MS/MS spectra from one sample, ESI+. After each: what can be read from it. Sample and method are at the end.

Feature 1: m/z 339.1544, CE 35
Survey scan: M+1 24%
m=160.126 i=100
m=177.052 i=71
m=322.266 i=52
The ion is C16H23N2O6+. This scan alone may not settle the call. Some main peaks are unassigned, so the spectrum may be mixed. Retention time: 432 s.

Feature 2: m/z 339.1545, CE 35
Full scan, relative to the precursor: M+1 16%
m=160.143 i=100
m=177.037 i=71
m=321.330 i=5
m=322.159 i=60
The ion is C16H23N2O6+. This scan alone may not settle the call. Some main peaks are unassigned, so the spectrum may be mixed. Retention time: 433 s.

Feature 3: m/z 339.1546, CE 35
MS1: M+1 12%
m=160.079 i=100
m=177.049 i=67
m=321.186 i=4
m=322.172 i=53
The ion is C16H23N2O6+. This scan alone may not settle the call. Some main peaks are unassigned, so the spectrum may be mixed. Retention time: 435 s.

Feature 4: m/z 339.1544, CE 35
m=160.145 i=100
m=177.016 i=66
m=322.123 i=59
The ion is C16H23N2O6+. This scan alone may not settle the call. Retention time: 437 s.

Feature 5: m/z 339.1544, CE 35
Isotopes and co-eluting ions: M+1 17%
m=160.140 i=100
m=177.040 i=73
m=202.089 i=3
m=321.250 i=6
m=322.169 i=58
The ion is C16H23N2O6+. This scan alone may not settle the call. Some main peaks are unassigned, so the spectrum may be mixed. Retention time: 439 s.

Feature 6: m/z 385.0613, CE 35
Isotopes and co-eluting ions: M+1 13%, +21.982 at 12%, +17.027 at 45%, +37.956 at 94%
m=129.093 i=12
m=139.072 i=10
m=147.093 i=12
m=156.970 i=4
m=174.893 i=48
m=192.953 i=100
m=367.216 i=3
Reads as inorganic or metal-containing ion. Retention time: 472 s.

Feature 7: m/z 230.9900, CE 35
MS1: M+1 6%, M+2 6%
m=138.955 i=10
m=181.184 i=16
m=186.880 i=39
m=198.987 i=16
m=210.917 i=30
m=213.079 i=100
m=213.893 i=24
Reads as inorganic or metal-containing ion. Retention time: 474 s.

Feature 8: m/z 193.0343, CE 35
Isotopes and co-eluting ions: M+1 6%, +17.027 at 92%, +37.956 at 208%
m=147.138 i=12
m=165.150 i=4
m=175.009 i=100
Best ion formula, uncertain: C6H9O7+. This scan alone may not settle the call. Some main peaks are unassigned, so the spectrum may be mixed. Retention time: 481 s.

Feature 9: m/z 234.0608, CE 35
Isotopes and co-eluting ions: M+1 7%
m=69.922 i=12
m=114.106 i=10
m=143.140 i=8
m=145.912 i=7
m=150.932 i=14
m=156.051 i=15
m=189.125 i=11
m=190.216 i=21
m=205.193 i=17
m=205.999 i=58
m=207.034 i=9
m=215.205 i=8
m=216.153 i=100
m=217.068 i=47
Best ion formula, uncertain: C8H12NO7+. Another ion of the same compound would help confirm this. Some main peaks are unassigned, so the spectrum may be mixed. Retention time: 483 s.

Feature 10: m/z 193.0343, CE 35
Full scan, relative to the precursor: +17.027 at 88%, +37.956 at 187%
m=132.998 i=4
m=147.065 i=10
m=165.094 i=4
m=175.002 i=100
Best ion formula, uncertain: C6H9O7+. This scan alone may not settle the call. Some main peaks are unassigned, so the spectrum may be mixed. Retention time: 483 s.

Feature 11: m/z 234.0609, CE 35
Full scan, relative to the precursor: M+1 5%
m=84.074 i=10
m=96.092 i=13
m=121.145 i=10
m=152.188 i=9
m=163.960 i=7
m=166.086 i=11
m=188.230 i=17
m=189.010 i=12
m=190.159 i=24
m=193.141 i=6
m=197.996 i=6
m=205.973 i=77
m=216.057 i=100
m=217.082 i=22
Best ion formula, uncertain: C8H12NO7+. Another ion of the same compound would help confirm this. Some main peaks are unassigned, so the spectrum may be mixed. Retention time: 484 s.

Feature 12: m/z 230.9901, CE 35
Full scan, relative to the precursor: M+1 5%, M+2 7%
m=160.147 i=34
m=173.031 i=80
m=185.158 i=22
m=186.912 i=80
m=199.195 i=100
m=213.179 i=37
Best ion formula, uncertain: C6H8KO7+. Another ion of the same compound would help confirm this. Some main peaks are unassigned, so the spectrum may be mixed. Retention time: 485 s.

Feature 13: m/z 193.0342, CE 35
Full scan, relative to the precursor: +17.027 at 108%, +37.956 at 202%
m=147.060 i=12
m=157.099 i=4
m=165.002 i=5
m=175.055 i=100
Best ion formula, uncertain: C6H9O7+. This scan alone may not settle the call. Some main peaks are unassigned, so the spectrum may be mixed. Retention time: 485 s.

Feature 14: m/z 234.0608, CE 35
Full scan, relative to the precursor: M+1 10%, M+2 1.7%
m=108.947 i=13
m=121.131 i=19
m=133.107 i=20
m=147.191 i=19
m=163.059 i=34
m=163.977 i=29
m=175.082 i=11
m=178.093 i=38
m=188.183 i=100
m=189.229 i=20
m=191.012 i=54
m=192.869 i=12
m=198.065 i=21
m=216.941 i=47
Best ion formula, uncertain: C8H12NO7+. Another ion of the same compound would help confirm this. Some main peaks are unassigned, so the spectrum may be mixed. Retention time: 486 s.

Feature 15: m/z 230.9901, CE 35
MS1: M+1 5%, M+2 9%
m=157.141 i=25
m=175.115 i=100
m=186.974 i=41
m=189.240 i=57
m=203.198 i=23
Best ion formula, uncertain: C6H8KO7+. Another ion of the same compound would help confirm this. Some main peaks are unassigned, so the spectrum may be mixed. Retention time: 487 s.

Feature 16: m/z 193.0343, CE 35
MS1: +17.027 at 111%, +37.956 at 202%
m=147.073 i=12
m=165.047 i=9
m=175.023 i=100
Best ion formula, uncertain: C6H9O7+. This scan alone may not settle the call. Retention time: 487 s.
Peak assignments: 175.023 C6H7O6+ loss of H2O

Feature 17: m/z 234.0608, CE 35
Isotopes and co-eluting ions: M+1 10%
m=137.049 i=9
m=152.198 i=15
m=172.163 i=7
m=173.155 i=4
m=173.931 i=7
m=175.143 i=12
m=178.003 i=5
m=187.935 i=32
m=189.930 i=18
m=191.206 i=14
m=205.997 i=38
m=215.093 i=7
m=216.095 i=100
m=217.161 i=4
Best ion formula, uncertain: C8H12NO7+. Another ion of the same compound would help confirm this. Some main peaks are unassigned, so the spectrum may be mixed. Retention time: 488 s.

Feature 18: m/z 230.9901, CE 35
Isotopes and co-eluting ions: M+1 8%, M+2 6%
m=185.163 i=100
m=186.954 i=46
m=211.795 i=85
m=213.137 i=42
Best ion formula, uncertain: C6H8KO7+. Another ion of the same compound would help confirm this. Some main peaks are unassigned, so the spectrum may be mixed. Retention time: 488 s.

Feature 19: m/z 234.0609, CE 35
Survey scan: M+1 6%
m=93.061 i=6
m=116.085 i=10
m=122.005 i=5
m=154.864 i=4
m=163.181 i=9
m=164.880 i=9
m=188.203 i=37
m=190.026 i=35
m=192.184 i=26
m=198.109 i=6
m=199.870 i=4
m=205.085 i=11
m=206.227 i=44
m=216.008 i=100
Best ion formula, uncertain: C8H12NO7+. Another ion of the same compound would help confirm this. Some main peaks are unassigned, so the spectrum may be mixed. Retention time: 490 s.

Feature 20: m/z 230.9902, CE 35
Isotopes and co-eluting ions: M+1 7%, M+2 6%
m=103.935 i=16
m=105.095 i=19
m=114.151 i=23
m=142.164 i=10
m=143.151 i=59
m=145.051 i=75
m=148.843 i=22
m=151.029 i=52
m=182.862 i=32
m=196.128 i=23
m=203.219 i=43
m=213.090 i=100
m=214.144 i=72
Best ion formula, uncertain: C6H8KO7+. Another ion of the same compound would help confirm this. Some main peaks are unassigned, so the spectrum may be mixed. Retention time: 490 s.

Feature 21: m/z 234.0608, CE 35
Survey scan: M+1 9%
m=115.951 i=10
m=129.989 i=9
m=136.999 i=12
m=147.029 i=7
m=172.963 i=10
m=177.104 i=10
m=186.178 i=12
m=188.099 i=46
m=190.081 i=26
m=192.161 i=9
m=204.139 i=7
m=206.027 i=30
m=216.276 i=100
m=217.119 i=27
Best ion formula, uncertain: C8H12NO7+. Another ion of the same compound would help confirm this. Some main peaks are unassigned, so the spectrum may be mixed. Retention time: 491 s.

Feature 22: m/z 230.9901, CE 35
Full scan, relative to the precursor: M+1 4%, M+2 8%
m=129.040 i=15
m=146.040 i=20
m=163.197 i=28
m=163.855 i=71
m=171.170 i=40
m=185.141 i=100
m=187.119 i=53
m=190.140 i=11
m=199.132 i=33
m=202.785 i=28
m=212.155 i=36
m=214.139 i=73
Best ion formula, uncertain: C6H8KO7+. Another ion of the same compound would help confirm this. Some main peaks are unassigned, so the spectrum may be mixed. Retention time: 492 s.

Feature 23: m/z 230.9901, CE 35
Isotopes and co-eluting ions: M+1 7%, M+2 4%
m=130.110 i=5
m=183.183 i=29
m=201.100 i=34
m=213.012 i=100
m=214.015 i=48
Best ion formula, uncertain: C6H8KO7+. Another ion of the same compound would help confirm this. Some main peaks are unassigned, so the spectrum may be mixed. Retention time: 493 s.

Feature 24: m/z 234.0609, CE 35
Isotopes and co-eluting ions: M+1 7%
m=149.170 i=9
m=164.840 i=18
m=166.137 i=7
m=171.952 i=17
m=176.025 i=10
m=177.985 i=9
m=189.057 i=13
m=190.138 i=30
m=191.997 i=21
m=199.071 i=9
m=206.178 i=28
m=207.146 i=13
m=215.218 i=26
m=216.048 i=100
Best ion formula, uncertain: C8H12NO7+. Another ion of the same compound would help confirm this. Some main peaks are unassigned, so the spectrum may be mixed. Retention time: 493 s.

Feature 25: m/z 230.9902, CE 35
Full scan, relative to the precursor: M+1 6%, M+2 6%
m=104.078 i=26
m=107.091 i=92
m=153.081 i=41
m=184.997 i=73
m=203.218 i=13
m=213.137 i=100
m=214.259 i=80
Best ion formula, uncertain: C6H8KO7+. Another ion of the same compound would help confirm this. Some main peaks are unassigned, so the spectrum may be mixed. Retention time: 495 s.

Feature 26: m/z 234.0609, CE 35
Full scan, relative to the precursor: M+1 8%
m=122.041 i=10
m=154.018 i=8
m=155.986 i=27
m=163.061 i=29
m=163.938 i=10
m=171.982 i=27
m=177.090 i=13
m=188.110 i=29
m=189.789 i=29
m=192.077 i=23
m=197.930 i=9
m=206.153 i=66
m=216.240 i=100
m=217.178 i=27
Best ion formula, uncertain: C8H12NO7+. Another ion of the same compound would help confirm this. Some main peaks are unassigned, so the spectrum may be mixed. Retention time: 495 s.

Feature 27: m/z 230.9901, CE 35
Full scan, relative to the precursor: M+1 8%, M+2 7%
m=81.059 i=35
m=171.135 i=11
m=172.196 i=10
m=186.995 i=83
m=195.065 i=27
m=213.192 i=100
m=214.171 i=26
Best ion formula, uncertain: C6H8KO7+. Another ion of the same compound would help confirm this. Some main peaks are unassigned, so the spectrum may be mixed. Retention time: 497 s.

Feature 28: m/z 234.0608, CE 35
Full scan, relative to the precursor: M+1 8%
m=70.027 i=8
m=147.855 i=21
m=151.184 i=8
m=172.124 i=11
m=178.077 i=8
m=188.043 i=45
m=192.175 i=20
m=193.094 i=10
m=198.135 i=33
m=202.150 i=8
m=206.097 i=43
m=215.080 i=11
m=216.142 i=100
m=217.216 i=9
Best ion formula, uncertain: C8H12NO7+. Another ion of the same compound would help confirm this. Some main peaks are unassigned, so the spectrum may be mixed. Retention time: 497 s.

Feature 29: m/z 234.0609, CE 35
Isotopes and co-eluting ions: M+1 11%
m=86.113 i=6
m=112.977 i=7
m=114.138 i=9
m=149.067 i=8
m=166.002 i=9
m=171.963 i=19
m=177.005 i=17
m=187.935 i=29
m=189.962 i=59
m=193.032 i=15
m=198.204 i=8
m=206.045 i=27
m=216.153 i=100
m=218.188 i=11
Best ion formula, uncertain: C8H12NO7+. Another ion of the same compound would help confirm this. Some main peaks are unassigned, so the spectrum may be mixed. Retention time: 499 s.

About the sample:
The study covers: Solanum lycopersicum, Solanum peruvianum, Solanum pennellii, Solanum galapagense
MS platform: LTQ-FT (Thermo Fisher Scientific)
Sample metadata: tissue: fruit; cultivar: LA0716; organism: Solanum pennellii
Study: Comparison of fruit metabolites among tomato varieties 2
